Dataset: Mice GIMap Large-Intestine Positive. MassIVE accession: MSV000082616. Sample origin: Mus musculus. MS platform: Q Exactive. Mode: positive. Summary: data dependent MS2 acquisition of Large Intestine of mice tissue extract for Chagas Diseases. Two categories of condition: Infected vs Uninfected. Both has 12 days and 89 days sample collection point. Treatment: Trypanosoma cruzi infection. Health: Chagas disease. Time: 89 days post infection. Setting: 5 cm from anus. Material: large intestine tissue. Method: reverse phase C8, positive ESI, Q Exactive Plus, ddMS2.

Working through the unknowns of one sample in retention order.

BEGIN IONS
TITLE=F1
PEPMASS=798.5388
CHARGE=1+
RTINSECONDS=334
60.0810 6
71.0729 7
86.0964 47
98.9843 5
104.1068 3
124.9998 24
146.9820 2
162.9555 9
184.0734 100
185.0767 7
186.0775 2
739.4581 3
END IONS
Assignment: By mass alone: 86.0964 C5H12N+, 60.0810 C3H10N+.

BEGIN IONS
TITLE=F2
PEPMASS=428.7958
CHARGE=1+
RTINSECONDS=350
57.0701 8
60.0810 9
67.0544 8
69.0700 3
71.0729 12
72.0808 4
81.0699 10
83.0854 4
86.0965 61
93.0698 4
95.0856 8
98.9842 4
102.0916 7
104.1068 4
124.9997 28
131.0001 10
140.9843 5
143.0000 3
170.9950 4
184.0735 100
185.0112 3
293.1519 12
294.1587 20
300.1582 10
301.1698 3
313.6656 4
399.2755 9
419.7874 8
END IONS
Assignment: By mass alone: 102.0916 C5H12NO+, 95.0856 C7H11+, 86.0965 C5H12N+, 81.0699 C6H9+, 67.0544 C5H7+, 60.0810 C3H10N+, 57.0701 C4H9+.

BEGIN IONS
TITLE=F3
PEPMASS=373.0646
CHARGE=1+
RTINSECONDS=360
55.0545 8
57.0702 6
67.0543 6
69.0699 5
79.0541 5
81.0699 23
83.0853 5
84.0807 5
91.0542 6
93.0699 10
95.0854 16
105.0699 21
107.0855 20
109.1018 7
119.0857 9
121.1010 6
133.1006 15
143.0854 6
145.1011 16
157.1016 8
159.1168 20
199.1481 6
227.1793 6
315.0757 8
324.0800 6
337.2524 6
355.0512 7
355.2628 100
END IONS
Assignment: By mass alone: 159.1168 C12H15+, 157.1016 C12H13+, 145.1011 C11H13+, 143.0854 C11H11+, 133.1006 C10H13+, 121.1010 C9H13+, 119.0857 C9H11+, 109.1018 C8H13+, 107.0855 C8H11+, 105.0699 C8H9+, 95.0854 C7H11+, 93.0699 C7H9+, 91.0542 C7H7+, 84.0807 C5H10N+, 81.0699 C6H9+, 79.0541 C6H7+, 67.0543 C5H7+, 57.0702 C4H9+, 55.0545 C4H7+.

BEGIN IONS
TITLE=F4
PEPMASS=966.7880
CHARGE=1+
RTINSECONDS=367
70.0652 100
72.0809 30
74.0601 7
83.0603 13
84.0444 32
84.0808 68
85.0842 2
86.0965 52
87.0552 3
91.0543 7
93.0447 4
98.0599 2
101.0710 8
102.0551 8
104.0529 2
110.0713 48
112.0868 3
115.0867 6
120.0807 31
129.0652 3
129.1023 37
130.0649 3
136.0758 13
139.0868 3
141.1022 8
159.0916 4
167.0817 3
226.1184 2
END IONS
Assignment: By mass alone: 141.1022 C7H13N2O+, 136.0758 C8H10NO+, 129.1023 C6H13N2O+, 120.0807 C8H10N+, 115.0867 C5H11N2O+, 110.0713 C5H8N3+, 102.0551 C4H8NO2+, 101.0710 C4H9N2O+, 91.0543 C7H7+, 86.0965 C5H12N+, 84.0808 C5H10N+, 84.0444 C4H6NO+, 83.0603 C4H7N2+, 74.0601 C3H8NO+, 72.0809 C4H10N+, 70.0652 C4H8N+.

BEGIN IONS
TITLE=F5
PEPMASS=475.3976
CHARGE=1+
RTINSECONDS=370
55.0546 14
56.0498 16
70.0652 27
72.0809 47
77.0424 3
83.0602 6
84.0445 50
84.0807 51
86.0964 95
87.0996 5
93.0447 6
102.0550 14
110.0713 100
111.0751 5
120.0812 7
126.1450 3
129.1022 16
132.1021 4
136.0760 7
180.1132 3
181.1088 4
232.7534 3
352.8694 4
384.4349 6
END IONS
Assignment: By mass alone: 136.0760 C8H10NO+, 129.1022 C6H13N2O+, 120.0812 C8H10N+, 110.0713 C5H8N3+, 102.0550 C4H8NO2+, 93.0447 C5H5N2+, 86.0964 C5H12N+, 84.0807 C5H10N+, 84.0445 C4H6NO+, 83.0602 C4H7N2+, 72.0809 C4H10N+, 70.0652 C4H8N+, 56.0498 C3H6N+, 55.0546 C4H7+.

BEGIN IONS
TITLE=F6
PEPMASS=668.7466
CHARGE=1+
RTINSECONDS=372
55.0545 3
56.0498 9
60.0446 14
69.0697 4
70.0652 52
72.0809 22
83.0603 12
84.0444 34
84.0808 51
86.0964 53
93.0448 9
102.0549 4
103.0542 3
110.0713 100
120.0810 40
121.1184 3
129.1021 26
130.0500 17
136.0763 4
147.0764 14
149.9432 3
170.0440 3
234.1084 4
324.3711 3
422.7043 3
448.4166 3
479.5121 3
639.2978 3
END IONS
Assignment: By mass alone: 147.0764 C5H11N2O3+, 130.0500 C5H8NO3+, 129.1021 C6H13N2O+, 120.0810 C8H10N+, 110.0713 C5H8N3+, 93.0448 C5H5N2+, 86.0964 C5H12N+, 84.0808 C5H10N+, 84.0444 C4H6NO+, 83.0603 C4H7N2+, 72.0809 C4H10N+, 70.0652 C4H8N+, 60.0446 C2H6NO+, 56.0498 C3H6N+.

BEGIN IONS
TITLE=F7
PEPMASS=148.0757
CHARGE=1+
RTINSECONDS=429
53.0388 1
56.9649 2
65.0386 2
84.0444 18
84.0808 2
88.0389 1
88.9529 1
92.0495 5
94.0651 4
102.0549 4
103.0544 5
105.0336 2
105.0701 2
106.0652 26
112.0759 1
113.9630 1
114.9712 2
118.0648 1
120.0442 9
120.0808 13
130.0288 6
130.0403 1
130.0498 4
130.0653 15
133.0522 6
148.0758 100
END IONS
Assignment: Tentatively O=C1CCc2ccccc2N1 or a related isomer (C9H9NO, [M+H]+). Class: Quinolines and derivatives. (p = 0.52).
Candidates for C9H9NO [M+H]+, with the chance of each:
- 0.40 O=C1CCc2ccccc2N1
- 0.60 something else
Peak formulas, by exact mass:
- 53.0388 C4H5+ (loss of C5H5NO)
- 65.0386 C5H5+ (loss of C4H5NO)
- 84.0444 C4H6NO+ (loss of C5H4)
- 92.0495 C6H6N+ (loss of C3H4O)
- 94.0651 C6H8N+ (loss of C3H2O)
- 103.0544 C8H7+ (loss of CH3NO)
- 105.0336 C7H5O+ (loss of C2H5N)
- 105.0701 C8H9+ (loss of HNCO)
- 106.0652 C7H8N+ (loss of C2H2O)
- 118.0648 C8H8N+ (loss of CH2O)
- 120.0442 C7H6NO+ (loss of C2H4)
- 120.0808 C8H10N+ (loss of CO)
- 130.0653 C9H8N+ (loss of H2O)
- 133.0522 C8H7NO+•
- 148.0758 C9H10NO+ precursor

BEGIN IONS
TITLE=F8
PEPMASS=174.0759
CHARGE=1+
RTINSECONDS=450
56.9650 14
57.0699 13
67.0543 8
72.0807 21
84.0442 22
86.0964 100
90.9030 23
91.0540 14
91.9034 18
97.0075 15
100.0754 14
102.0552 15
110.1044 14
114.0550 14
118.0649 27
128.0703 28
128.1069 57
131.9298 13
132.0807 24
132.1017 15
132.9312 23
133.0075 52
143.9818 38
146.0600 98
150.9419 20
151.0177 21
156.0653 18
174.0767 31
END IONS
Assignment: Tentative composition C7H12NO4+. This spectrum alone may not be enough to confirm it.
